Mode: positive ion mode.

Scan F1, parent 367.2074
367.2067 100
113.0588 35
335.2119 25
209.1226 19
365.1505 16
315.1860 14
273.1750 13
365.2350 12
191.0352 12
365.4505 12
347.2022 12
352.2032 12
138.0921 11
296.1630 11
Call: Ion formula probably C18H32NaO6+. This scan alone may not settle the call. Some main peaks are unassigned, so the spectrum may be mixed. Retention time: 3.2 min.

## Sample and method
Organism: Mus musculus
Instrument: maXis
Study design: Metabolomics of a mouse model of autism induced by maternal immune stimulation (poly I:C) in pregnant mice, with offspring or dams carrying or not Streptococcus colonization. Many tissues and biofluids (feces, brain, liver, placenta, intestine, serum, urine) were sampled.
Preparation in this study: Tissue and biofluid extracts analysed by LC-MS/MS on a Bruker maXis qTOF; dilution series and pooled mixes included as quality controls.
Material: feces
Dataset: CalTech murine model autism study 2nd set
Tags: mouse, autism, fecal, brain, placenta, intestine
